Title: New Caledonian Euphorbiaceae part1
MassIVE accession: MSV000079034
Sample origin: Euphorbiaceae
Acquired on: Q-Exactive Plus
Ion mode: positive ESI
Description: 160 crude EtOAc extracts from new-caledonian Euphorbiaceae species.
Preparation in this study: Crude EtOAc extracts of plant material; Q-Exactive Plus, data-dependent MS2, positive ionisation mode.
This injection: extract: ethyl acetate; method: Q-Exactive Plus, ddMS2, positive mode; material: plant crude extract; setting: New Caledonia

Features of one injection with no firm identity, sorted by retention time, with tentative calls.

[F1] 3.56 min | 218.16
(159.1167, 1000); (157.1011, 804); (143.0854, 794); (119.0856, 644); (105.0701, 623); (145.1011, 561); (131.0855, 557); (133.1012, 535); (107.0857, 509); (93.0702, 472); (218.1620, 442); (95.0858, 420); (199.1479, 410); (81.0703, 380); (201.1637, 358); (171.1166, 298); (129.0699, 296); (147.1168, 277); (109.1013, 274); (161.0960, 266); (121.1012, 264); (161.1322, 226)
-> Unassigned.

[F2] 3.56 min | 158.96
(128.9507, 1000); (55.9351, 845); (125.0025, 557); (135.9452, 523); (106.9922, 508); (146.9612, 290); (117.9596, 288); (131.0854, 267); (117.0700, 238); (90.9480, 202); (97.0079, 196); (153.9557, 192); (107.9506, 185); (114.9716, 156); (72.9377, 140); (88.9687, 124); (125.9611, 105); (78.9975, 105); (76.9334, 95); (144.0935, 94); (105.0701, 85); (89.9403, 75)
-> Likely inorganic or metal-containing ion. Confidence 0.80.

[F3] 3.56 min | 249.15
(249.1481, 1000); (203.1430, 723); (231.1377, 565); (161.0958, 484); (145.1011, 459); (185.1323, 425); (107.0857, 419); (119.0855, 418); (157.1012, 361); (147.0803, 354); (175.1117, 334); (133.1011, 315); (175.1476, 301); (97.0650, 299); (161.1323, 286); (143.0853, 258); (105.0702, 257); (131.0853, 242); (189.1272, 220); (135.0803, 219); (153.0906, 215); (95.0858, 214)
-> Small ions: 161.1323 C12H17+, 157.1012 C12H13+, 143.0853 C11H11+, 135.0803 C9H11O+, 131.0853 C10H11+, 119.0855 C9H11+, 107.0857 C8H11+, 105.0702 C8H9+, 97.0650 C6H9O+, 95.0858 C7H11+.

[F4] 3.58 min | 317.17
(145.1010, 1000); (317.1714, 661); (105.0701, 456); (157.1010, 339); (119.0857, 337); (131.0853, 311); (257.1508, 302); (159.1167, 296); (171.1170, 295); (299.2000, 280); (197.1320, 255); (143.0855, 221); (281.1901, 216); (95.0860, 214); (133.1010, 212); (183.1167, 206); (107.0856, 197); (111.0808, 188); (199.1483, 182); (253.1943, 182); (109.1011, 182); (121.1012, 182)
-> Small ions: 171.1170 C13H15+, 143.0855 C11H11+, 131.0853 C10H11+, 119.0857 C9H11+, 111.0808 C7H11O+, 109.1011 C8H13+, 107.0856 C8H11+, 105.0701 C8H9+, 95.0860 C7H11+.

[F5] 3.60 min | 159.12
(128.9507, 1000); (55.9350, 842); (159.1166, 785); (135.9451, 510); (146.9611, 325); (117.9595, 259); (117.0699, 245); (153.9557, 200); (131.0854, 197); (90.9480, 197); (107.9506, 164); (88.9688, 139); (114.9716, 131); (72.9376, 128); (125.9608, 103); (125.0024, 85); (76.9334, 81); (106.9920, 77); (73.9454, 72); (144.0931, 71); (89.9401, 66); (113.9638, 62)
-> No annotation.

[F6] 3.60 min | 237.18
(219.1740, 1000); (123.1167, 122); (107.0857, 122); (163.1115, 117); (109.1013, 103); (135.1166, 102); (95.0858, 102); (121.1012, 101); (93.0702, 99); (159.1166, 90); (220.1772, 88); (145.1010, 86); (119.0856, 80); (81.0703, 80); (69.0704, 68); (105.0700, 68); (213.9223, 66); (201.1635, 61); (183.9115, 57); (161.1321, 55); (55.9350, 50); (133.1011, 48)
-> Unassigned.

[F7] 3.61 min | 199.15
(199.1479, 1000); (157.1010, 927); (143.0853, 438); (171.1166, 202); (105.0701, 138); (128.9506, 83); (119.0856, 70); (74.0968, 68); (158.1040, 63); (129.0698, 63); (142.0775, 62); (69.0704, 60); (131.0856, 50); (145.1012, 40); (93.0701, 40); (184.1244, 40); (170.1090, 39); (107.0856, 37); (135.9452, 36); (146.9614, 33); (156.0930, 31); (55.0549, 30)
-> Small ions: 131.0856 C10H11+, 129.0698 C10H9+, 119.0856 C9H11+, 105.0701 C8H9+, 69.0704 C5H9+.

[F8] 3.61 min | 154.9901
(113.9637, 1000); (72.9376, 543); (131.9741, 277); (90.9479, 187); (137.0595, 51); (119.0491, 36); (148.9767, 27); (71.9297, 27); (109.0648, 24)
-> Likely inorganic or metal-containing ion. Confidence 0.80.

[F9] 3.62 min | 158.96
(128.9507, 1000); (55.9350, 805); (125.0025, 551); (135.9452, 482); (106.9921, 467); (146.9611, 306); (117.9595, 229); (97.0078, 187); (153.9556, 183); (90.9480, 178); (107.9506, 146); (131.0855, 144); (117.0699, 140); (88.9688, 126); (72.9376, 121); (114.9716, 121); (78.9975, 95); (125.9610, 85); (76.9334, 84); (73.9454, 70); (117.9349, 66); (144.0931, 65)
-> Likely inorganic or metal-containing ion. Confidence 0.80.

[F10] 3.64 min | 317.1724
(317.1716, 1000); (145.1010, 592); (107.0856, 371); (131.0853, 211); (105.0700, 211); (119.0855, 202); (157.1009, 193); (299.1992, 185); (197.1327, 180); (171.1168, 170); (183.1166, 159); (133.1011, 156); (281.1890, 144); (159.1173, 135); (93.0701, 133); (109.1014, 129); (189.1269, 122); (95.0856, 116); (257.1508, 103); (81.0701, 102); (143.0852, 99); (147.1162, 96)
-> Small ions: 131.0853 C10H11+, 119.0855 C9H11+, 109.1014 C8H13+, 107.0856 C8H11+, 105.0700 C8H9+, 95.0856 C7H11+, 93.0701 C7H9+, 81.0701 C6H9+.

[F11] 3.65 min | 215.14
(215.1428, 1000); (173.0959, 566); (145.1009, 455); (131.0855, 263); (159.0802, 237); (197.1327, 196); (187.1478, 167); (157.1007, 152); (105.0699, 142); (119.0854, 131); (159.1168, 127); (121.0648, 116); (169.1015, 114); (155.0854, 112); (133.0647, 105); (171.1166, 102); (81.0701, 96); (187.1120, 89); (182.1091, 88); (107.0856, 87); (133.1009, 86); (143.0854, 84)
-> Small ions: 171.1166 C13H15+, 157.1007 C12H13+, 155.0854 C12H11+, 143.0854 C11H11+, 121.0648 C8H9O+, 119.0854 C9H11+, 107.0856 C8H11+, 105.0699 C8H9+, 81.0701 C6H9+.

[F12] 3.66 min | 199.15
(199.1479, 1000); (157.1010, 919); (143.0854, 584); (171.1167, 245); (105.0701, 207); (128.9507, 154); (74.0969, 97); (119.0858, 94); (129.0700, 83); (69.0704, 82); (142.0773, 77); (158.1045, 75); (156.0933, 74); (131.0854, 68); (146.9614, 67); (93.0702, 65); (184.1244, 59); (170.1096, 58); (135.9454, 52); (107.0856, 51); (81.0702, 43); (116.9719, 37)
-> Small ions: 143.0854 C11H11+, 131.0854 C10H11+, 129.0700 C10H9+, 119.0858 C9H11+, 107.0856 C8H11+, 105.0701 C8H9+, 93.0702 C7H9+, 69.0704 C5H9+.

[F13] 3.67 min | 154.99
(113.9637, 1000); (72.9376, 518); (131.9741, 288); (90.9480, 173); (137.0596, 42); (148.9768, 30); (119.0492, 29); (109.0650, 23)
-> Likely inorganic or metal-containing ion. Confidence 0.80.

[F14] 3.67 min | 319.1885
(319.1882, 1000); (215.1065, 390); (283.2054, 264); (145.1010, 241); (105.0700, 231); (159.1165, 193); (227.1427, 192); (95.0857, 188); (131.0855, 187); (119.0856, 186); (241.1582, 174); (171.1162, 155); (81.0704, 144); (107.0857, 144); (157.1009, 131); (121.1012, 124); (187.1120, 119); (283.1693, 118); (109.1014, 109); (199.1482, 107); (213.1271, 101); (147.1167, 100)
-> Small ions: 157.1009 C12H13+, 147.1167 C11H15+, 131.0855 C10H11+, 119.0856 C9H11+, 109.1014 C8H13+, 107.0857 C8H11+, 105.0700 C8H9+, 95.0857 C7H11+, 81.0704 C6H9+.

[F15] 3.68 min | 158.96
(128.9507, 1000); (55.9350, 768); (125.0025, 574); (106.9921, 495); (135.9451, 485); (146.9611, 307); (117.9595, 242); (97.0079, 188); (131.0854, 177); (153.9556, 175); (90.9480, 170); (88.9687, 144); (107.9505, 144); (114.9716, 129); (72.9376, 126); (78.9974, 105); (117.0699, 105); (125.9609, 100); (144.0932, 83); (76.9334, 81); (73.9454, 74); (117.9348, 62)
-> Likely inorganic or metal-containing ion. Confidence 0.80.

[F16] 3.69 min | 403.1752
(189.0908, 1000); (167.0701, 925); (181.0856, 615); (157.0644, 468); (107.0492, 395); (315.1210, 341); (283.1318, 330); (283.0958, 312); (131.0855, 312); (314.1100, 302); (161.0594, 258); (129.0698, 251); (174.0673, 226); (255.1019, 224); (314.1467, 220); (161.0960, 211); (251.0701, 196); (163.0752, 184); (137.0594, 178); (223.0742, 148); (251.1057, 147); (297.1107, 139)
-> Small ions: 131.0855 C10H11+, 129.0698 C10H9+, 107.0492 C7H7O+.

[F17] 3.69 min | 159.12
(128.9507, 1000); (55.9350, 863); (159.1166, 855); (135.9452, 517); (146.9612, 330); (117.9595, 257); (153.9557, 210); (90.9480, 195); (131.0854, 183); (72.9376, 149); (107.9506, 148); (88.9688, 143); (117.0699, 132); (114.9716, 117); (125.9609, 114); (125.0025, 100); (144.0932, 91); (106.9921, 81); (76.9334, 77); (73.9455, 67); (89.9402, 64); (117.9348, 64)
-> Unassigned.

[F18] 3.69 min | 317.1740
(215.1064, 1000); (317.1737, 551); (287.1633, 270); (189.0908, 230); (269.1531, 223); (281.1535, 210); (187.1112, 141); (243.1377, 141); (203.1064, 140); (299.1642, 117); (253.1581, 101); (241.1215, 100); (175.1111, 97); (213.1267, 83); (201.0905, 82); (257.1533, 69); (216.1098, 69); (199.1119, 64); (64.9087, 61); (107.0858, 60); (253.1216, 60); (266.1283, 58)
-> Small ions: 107.0858 C8H11+.

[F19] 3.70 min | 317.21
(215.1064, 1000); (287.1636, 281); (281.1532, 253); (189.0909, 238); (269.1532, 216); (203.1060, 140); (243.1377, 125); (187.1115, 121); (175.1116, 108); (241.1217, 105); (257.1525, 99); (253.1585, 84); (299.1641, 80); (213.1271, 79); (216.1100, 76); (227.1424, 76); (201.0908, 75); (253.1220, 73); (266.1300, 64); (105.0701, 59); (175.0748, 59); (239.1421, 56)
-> Small ions: 105.0701 C8H9+.

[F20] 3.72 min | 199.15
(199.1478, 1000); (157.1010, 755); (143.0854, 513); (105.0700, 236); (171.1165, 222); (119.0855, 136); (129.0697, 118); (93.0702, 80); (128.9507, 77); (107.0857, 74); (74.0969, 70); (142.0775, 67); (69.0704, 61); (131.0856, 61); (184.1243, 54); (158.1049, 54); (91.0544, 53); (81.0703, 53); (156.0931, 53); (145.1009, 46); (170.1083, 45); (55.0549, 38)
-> Small ions: 131.0856 C10H11+, 119.0855 C9H11+, 107.0857 C8H11+, 105.0700 C8H9+, 93.0702 C7H9+, 91.0544 C7H7+, 81.0703 C6H9+, 69.0704 C5H9+.

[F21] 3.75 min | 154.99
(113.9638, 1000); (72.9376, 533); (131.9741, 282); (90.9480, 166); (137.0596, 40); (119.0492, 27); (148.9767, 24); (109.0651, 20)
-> Likely inorganic or metal-containing ion. Confidence 0.80.

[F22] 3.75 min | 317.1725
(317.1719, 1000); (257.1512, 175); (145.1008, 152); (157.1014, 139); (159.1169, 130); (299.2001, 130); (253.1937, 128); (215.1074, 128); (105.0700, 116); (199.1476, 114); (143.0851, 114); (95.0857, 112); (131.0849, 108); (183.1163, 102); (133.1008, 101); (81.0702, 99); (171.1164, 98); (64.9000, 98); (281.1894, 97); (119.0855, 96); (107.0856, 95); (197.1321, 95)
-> Small ions: 171.1164 C13H15+, 143.0851 C11H11+, 119.0855 C9H11+, 107.0856 C8H11+, 105.0700 C8H9+, 95.0857 C7H11+, 81.0702 C6H9+.
